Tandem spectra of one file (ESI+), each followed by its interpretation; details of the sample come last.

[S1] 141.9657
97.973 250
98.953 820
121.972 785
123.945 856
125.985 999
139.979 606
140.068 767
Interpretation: Likely inorganic or metal-containing ion. Eluted at 101 s.

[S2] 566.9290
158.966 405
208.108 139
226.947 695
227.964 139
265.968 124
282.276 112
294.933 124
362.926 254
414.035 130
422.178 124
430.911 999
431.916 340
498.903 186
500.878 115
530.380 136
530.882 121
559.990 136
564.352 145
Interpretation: Likely inorganic or metal-containing ion. Eluted at 581 s.

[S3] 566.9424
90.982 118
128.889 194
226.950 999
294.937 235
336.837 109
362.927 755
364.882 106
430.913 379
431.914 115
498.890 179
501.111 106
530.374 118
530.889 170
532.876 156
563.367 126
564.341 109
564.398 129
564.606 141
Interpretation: Likely inorganic or metal-containing ion. Eluted at 584 s.

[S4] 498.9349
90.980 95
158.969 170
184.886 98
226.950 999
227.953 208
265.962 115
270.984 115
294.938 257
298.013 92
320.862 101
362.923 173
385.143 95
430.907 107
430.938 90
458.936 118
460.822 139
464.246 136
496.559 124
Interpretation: Likely inorganic or metal-containing ion. Eluted at 599 s.

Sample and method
Sample origin: Homo sapiens
Mass spectrometer: maXis
Preparation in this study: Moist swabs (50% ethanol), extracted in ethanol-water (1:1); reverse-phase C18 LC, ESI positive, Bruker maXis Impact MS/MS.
Extract: ethanol-water (1:1)
Material: skin swab
Clinical group: healthy
Method: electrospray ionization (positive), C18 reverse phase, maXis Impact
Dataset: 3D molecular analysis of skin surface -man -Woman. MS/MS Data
